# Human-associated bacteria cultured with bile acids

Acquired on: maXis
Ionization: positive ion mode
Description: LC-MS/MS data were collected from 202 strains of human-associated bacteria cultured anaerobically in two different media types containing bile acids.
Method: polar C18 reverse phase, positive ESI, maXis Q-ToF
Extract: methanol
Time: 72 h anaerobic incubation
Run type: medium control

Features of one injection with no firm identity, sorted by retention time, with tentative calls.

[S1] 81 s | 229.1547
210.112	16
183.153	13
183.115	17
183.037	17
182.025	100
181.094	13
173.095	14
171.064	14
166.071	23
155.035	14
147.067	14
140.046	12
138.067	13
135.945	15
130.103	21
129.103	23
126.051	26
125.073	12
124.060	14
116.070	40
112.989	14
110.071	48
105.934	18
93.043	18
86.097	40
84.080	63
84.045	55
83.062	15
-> Best ion formula, uncertain: C11H21N2O3+. Some main peaks are unassigned, so the spectrum may be mixed.

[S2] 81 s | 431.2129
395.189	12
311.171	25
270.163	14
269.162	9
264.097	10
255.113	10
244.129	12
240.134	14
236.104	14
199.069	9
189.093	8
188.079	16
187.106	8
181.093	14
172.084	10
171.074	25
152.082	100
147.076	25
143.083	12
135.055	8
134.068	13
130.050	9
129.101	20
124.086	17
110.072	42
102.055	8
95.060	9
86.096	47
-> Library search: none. No confident formula. By mass alone: 147.076 C5H11N2O3+, 130.050 C5H8NO3+, 124.086 C6H10N3+, 102.055 C4H8NO2+, 95.060 C5H7N2+, 86.096 C5H12N+.

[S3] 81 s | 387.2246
344.234	7
336.179	7
336.096	9
317.876	6
261.143	9	C11H21N2O5+
224.150	6	C9H22NO5+
215.143	16	C15H19O+
215.107	7	C14H15O2+
197.132	15	C15H17+
188.106	19	C10H12N4+•
187.107	100	C8H15N2O3+
179.117	8
175.124	10
173.129	45	C8H17N2O2+
173.091	13	C7H13N2O3+
157.096	10	C7H13N2O2+
156.153	6
148.057	8
132.104	11
130.047	8
129.102	25	C6H13N2O+
129.065	8	C5H9N2O2+
116.073	10
102.056	12	C4H8NO2+
101.068	11
86.096	39	C5H12N+
84.081	26	C5H10N+
84.047	21
-> Best ion formula, uncertain: C17H31N4O6+.

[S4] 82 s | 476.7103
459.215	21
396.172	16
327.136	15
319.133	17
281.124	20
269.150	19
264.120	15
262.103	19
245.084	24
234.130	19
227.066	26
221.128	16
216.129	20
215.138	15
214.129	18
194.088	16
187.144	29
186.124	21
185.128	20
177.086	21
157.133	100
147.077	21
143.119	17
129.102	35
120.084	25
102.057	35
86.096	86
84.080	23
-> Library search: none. No confident formula. By mass alone: 143.119 C7H15N2O+, 86.096 C5H12N+, 84.080 C5H10N+.

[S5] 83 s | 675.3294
675.330	100	precursor
673.311	5
659.316	8
658.305	29	C27H44N7O12+ (NH3 lost)
559.289	3
546.283	6
529.252	4
528.270	7
484.230	4	C22H34N3O9+
444.057	3
399.238	10
381.221	3
364.155	3
286.148	7
285.134	4
273.107	3
269.157	3	C7H21N6O5+
269.125	9
259.088	6
252.096	3
241.129	9
240.135	4	C11H18N3O3+
234.113	4	C13H16NO3+
216.097	4
213.092	3
199.109	3	C12H13N3+•
140.084	6
112.088	5
-> Likely formula C27H46N8O12 ([M+H]+, ion C27H47N8O12+). A better scan would help confirm this.
Candidates for C27H46N8O12 [M+H]+, with the chance of each: CC(C)CC(NC(=O)C(CCC(=O)O)NC(=O)C(N)CCCN=C(N)N)C(=O)NC(CCC(=O)O)C(=O)NC(CCC(=O)O)C(=O)O, p=0.12; CCC(C)C(NC(=O)C(CCC(=O)O)NC(=O)C(N)CCCNC(=N)N)C(=O)NC(CCC(=O)O)C(=O)NC(CCC(=O)O)C(=O)O (in silico), p=0.03; other, p=0.85

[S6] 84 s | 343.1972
341.232	9
271.060	6
245.133	12
244.163	11
244.128	23	C10H18N3O4+ (C5H9NO lost)
233.117	6
229.119	20	C10H17N2O4+
228.111	6
227.101	36	C10H15N2O4+
213.156	6
209.131	5
209.094	6
201.124	50	C9H17N2O3+
188.103	5	C7H14N3O3+
187.108	100	C8H15N2O3+
185.167	25
181.096	7
173.094	6
157.094	6
155.081	30	C7H11N2O2+
129.104	9
127.085	25
120.081	7	C8H10N+
116.071	62	C5H10NO2+
110.070	5
102.056	19	C4H8NO2+
86.096	44	C5H12N+
84.081	17	C5H10N+
-> Likely formula C15H26N4O5 ([M+H]+, ion C15H27N4O5+).

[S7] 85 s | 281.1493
265.055	11
246.177	6
214.128	7
197.104	13	C10H15NO3+•
182.081	31	C9H12NO3+ (C5H9NO lost)
175.122	8	C11H15N2+
165.055	29	C9H9O3+
155.082	5	C7H11N2O2+
148.112	7	C10H14N+
146.060	8	C9H8NO+
141.102	9	C7H13N2O+
141.066	7	C6H9N2O2+
136.077	100
129.102	7	C6H13N2O+
123.078	9
123.046	6
120.078	21
119.051	20
116.069	12
115.084	8
113.068	8
112.090	16
110.073	14
107.050	16
105.068	6
91.054	33	C7H7+
86.096	13	C5H12N+
84.081	32	C5H10N+
-> Best ion formula, uncertain: C14H21N2O4+.
Candidates for C14H20N2O4 [M+H]+, with the chance of each: 2-(5-aminopentanoylamino)-3-(4-hydroxyphenyl)propanoic acid, NCCCCC(=O)NC(Cc1ccc(O)cc1)C(=O)O, p=0.04; Val-Tyr, CC(C)C(N)C(=O)NC(Cc1ccc(O)cc1)C(=O)O, p=0.04; CCCC(N)C(=O)NC(Cc1ccc(O)cc1)C(=O)O, p=0.04; CC(C)(N)CC(=O)NC(Cc1ccc(O)cc1)C(=O)O, p=0.03; other, p=0.85

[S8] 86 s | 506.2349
422.191	53	C20H28N3O7+ (CH8O4 lost)
408.173	19	C16H28N2O10+•
356.163	22
355.153	25	C19H21N3O4+•
345.170	25	C20H25O5+
337.144	17
323.135	19	C13H23O9+
310.146	21
309.148	23	C20H21O3+
308.131	22
307.128	55
281.143	20
280.138	24
279.133	100	C14H19N2O4+
275.106	20	C19H15O2+
226.123	18	C15H16NO+
225.127	31	C16H17O+
216.124	76	C10H18NO4+
201.126	22	C12H15N3+•
197.128	22	C10H17N2O2+
187.107	17	C8H15N2O3+
182.118	28	C10H16NO2+
180.104	28
173.128	21	C8H17N2O2+
150.091	25	C9H12NO+
136.077	23
116.067	21
102.056	20
-> Likely formula C21H35N3O11 ([M+H]+, ion C21H36N3O11+).
Candidates for C21H35N3O11 [M+H]+, with the chance of each: CC(C)C(NCC(=O)C(O)C(O)C(O)CO)C(=O)NC(CCC(=O)O)C(=O)N1CCCC1C(=O)O (in silico), p=0.13; other, p=0.87

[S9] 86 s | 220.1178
204.062	5
202.108	8	C9H16NO4+ (H2O lost)
184.100	4
176.932	4
174.008	4
166.064	4
156.077	22
155.051	4
132.097	4
130.065	5	C9H8N+ (H10O5 lost)
129.104	8
124.076	15	C7H10NO+ (C2H8O4 lost)
123.026	4
120.081	100	C8H10N+
117.056	4
115.087	4
110.071	29
109.066	4
103.053	20	C8H7+
98.024	11	C4H4NO2+
95.048	9
93.057	4
91.054	9	C7H7+
90.056	8
86.989	4
86.096	16	C5H12N+
84.079	9
84.044	8	C4H6NO+
-> Best ion formula, uncertain: C9H18NO5+.
Candidates for C9H17NO5 [M+H]+, with the chance of each: pantothenic acid, CC(C)(CO)C(O)C(=O)NCCC(=O)O, p=0.07; Hyacinthacine c4, CC1C(O)C(O)C2C(O)C(O)C(CO)N12, p=0.03; other, p=0.90

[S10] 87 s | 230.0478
230.046	15	precursor
185.049	11
184.042	100	C8H10NO2S+ (CH2O2 lost)
182.108	11
170.027	15	C7H8NO2S+ (C2H4O2 lost)
165.066	8
156.050	23
147.116	9
140.070	14	C7H10NO2+ (C2H2O2S lost)
138.051	9
129.103	12
128.051	15
126.055	88	C6H8NO2+
125.046	9
120.081	19	C8H10N+
115.019	47
110.070	15
100.021	41	C4H6NS+
98.059	28	C5H8NO+
86.096	13
85.085	9
85.046	12
85.028	44	C4H5O2+
84.081	26	C5H10N+
84.044	15	C4H6NO+
83.063	9
83.013	14	C4H3O2+
82.065	10	C5H8N+
-> Likely formula C9H11NO4S ([M+H]+, ion C9H12NO4S+). Class: Carboxylic acids and derivatives.

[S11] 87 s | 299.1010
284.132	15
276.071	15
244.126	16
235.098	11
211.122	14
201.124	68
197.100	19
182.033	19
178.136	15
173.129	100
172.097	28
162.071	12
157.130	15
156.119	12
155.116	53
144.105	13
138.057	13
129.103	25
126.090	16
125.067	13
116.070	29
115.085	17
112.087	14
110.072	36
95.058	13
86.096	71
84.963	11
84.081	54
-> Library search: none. No confident formula. Mass differences fit H3PO4 to 201.124. By mass alone: 172.097 C8H14NO3+, 116.070 C5H10NO2+, 86.096 C5H12N+, 84.081 C5H10N+.

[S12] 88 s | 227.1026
215.023	9
209.093	26	C10H13N2O3+ (H2O lost)
184.043	21
183.149	6
182.107	11
181.097	100	C9H13N2O2+ (CH2O2 lost)
180.110	5
167.018	5
166.036	7
156.048	5
141.101	8	C7H13N2O+ (C3H2O3 lost)
140.073	7
138.038	5
132.082	5	C9H10N+ (CH5NO4 lost)
129.102	11	C6H13N2O+ (C4H2O3 lost)
126.056	29
125.071	19	C6H9N2O+
120.077	10
116.071	29	C5H10NO2+
115.019	6
113.106	5
110.070	13
100.930	6
86.987	6
86.098	17
85.047	7
84.080	20
84.044	52	C4H6NO+
-> Likely formula C10H14N2O4 ([M+H]+, ion C10H15N2O4+). A better scan would help confirm this.

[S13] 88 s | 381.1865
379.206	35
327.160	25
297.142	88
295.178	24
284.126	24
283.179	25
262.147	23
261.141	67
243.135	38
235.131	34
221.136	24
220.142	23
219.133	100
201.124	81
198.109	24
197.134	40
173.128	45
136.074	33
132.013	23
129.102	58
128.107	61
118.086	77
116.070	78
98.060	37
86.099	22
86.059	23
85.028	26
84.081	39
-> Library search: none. No confident formula. Mass differences fit C6H10O5 to 219.133, C6H12O6 to 201.124. By mass alone: 128.107 C7H14NO+, 118.086 C5H12NO2+, 116.070 C5H10NO2+, 86.059 C4H8NO+, 85.028 C4H5O2+, 84.081 C5H10N+.

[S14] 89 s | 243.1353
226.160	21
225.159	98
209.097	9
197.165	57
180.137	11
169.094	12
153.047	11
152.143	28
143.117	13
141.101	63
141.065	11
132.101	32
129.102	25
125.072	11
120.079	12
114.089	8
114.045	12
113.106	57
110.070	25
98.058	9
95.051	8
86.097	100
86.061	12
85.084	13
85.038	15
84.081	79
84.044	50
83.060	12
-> Best ion formula, uncertain: C11H19N2O4+. A better scan would help confirm this.

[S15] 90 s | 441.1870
405.166	50	C20H25N2O7+ (2 H2O lost)
359.161	24	C19H23N2O5+ (CH6O4 lost)
357.142	37	C16H23NO8+•
282.122	13
281.120	16
280.119	100	C14H18NO5+
279.133	21	C14H19N2O4+
262.109	24	C17H14N2O+•
260.090	23	C14H14NO4+
247.105	12
244.129	41
244.095	14	C11H16O6+•
216.123	38	C10H18NO4+
215.139	13	C10H19N2O3+
214.087	14	C13H12NO2+
200.075	11
190.086	12	C11H12NO2+
178.086	16	C10H12NO2+
148.075	16	C9H10NO+
147.077	30	C5H11N2O3+
147.042	20
136.077	33
127.089	18
116.068	24
114.056	31	C5H8NO2+
107.049	15	C7H7O+
100.047	12
84.080	24	C5H10N+
-> Best ion formula, uncertain: C20H29N2O9+.
Candidates for C20H28N2O9 [M+H]+, with the chance of each: O=C(CNC(Cc1ccc(O)cc1)C(=O)N1CCCC1C(=O)O)C(O)C(O)C(O)CO (in silico), p=0.08; O=C(O)C1CCCN1C(=O)C(Cc1ccc(O)cc1)NCC1(O)OC(CO)C(O)C1O (in silico), p=0.05; other, p=0.87

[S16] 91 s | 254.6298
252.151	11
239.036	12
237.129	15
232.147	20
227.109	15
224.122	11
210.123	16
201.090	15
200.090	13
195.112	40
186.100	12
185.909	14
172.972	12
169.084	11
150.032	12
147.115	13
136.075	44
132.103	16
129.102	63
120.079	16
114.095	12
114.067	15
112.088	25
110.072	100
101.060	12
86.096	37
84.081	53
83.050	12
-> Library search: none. No confident formula.

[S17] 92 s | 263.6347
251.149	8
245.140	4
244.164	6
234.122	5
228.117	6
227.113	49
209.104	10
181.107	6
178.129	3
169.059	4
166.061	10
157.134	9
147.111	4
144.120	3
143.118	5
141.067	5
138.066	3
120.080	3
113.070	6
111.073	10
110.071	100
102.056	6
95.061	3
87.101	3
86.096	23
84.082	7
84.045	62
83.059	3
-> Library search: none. No confident formula.

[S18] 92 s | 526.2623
526.264	16	precursor
523.239	8
509.244	8
508.246	10
440.204	13
419.192	7	C20H27N4O6+
327.121	12
323.160	10	C16H23N2O5+
321.144	11	C16H21N2O5+
293.153	17
247.111	11
244.129	8
228.119	9
227.114	79	C9H15N4O3+
217.122	13	C14H17O2+
210.069	7
209.102	10	C8H17O6+
203.103	7
187.109	12	C11H13N3+•
187.073	12	C8H7N6+
173.090	8
164.106	7	C10H14NO+
136.077	7
110.071	100	C5H8N3+
102.057	9
97.028	7	C5H5O2+
86.100	9
84.080	7	C5H10N+
-> Best ion formula, uncertain: C22H36N7O8+.

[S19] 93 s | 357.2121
258.141	8
244.132	12
240.137	12
227.112	8
203.101	6	C8H15N2O4+
189.087	26	C7H13N2O4+
185.166	6	C10H21N2O+
175.119	10	C6H15N4O2+
171.075	7
148.081	11
148.058	8
147.076	26	C5H11N2O3+
143.122	8
143.080	10
141.103	8
134.039	7
130.082	6
130.050	21	C5H8NO3+
129.102	100	C6H13N2O+
126.090	8
119.049	7	C8H7O+
116.071	7	C5H10NO2+
112.089	7
102.055	9	C4H8NO2+
86.097	48	C5H12N+
86.060	15	C4H8NO+
84.081	49	C5H10N+
84.043	19
-> [M+H]+ of C16H28N4O5; a weak lead is Ile-Pro-Gln, CCC(C)C(N)C(=O)N1CCCC1C(=O)NC(CCC(N)=O)C(=O)O or something close to it. A better scan would help confirm this.
Candidates for C16H28N4O5 [M+H]+, with the chance of each: Ile-Pro-Gln, CCC(C)C(N)C(=O)N1CCCC1C(=O)NC(CCC(N)=O)C(=O)O, p=0.31; Leu-Pro-Gln, CC(C)CC(N)C(=O)N1CCCC1C(=O)NC(CCC(N)=O)C(=O)O, p=0.16; other, p=0.53
